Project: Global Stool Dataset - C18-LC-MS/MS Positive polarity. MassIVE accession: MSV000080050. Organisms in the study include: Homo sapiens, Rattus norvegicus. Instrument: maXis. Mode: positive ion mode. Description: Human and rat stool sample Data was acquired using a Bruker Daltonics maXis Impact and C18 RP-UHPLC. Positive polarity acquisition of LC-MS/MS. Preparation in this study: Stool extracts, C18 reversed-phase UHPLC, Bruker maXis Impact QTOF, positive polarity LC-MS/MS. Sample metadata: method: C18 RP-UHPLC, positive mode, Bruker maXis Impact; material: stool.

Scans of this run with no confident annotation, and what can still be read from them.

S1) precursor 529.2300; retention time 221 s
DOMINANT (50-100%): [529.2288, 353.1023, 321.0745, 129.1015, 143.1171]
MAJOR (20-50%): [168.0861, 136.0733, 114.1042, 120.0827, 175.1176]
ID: Unknown.

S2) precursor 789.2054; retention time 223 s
DOMINANT (50-100%): [333.0592 [C16H13O8+]]
MINOR (5-20%): [334.0641, 145.0487 [C6H9O4+], 133.0482 [C5H9O4+], 177.0580]
TRACE (0-5%): [182.0814, 285.0181, 291.1543, 115.0393 [C5H7O3+], 403.0856 [C16H19O12+]]
ID: Likely formula C33H40O22 ([M+H]+, ion C33H41O22+). Class: Flavonoids.

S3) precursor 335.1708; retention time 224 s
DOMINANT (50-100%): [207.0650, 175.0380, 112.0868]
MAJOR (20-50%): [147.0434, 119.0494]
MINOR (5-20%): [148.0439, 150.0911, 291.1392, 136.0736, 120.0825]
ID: Candidate ion formulas, none certain: C16H23N4O4+, score 0.25.

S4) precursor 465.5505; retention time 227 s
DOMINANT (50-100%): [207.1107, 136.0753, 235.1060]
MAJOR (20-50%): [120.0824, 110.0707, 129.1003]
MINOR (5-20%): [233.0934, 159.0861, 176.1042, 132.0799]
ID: Low-mass fragments fit 132.0799 C9H10N+.

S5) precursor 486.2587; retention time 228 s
DOMINANT (50-100%): [177.0533 [C10H9O3+]]
MAJOR (20-50%): [310.2128, 234.1127 [C13H16NO3+], 129.1021 [C6H13N2O+], 145.0293, 120.0793 [C8H10N+], 110.0696, 486.2602 [C26H36N3O6+ precursor], 136.0778, 470.2364 [C26H34N2O6+•]]
ID: Likely formula C26H35N3O6 ([M+H]+, ion C26H36N3O6+).

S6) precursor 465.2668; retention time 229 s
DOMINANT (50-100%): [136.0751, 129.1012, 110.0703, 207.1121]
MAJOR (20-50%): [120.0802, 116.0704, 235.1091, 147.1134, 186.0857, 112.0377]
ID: Low-mass fragments fit 120.0802 C8H10N+, 116.0704 C5H10NO2+, 110.0703 C5H8N3+. Commonly read as 120.0802 (phenylalanine immonium), 110.0703 (histidine immonium), though other structures fit.

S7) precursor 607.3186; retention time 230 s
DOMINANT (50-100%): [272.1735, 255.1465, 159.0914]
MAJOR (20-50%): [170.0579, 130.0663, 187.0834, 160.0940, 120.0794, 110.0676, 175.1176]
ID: Unknown.

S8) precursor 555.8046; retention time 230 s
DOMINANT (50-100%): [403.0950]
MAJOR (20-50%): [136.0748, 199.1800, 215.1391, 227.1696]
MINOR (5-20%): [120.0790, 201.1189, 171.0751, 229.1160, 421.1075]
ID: Unassigned.

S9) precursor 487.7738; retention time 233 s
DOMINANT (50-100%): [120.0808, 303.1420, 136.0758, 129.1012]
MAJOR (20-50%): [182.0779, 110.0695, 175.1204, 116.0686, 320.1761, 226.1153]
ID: Low-mass fragments fit 136.0758 C8H10NO+, 120.0808 C8H10N+. Commonly read as 136.0758 (tyrosine immonium), 120.0808 (phenylalanine immonium), though other structures fit.

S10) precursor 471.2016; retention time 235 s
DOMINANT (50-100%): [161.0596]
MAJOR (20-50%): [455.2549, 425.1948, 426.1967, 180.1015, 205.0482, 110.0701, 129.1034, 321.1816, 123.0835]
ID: Losses from the precursor: CH2O2 to 425.1948.

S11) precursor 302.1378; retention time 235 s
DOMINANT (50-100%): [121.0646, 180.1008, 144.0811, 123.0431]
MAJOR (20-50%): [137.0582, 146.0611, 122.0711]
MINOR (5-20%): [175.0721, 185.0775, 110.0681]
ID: Likely formula C17H19NO4 ([M+H]+, ion C17H20NO4+).

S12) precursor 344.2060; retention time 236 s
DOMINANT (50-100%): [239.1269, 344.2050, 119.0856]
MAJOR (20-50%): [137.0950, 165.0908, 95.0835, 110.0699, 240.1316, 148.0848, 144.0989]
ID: Low-mass fragments fit 119.0856 C9H11+.

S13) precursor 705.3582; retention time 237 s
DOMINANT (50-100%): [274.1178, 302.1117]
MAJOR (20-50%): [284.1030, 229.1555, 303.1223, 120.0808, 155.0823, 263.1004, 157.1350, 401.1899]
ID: Low-mass fragments fit 120.0808 C8H10N+. Commonly read as 120.0808 (phenylalanine immonium), though other structures fit.

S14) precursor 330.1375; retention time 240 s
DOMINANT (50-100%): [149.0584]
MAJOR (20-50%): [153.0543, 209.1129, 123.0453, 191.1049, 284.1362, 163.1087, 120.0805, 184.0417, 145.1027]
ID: Low-mass fragments fit 120.0805 C8H10N+. Commonly read as 120.0805 (phenylalanine immonium), though other structures fit.

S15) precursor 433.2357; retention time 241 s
DOMINANT (50-100%): [433.2365 [C20H37N2O6S+ precursor], 253.1420 [C14H21O4+], 144.1023 [C7H14NO2+]]
MAJOR (20-50%): [169.1201, 136.0757 [C8H10NO+], 130.0871, 120.0810 [C8H10N+]]
MINOR (5-20%): [129.1029, 254.1473, 123.1144]
ID: Ion formula probably C20H37N2O6S+. A better scan would help confirm this.
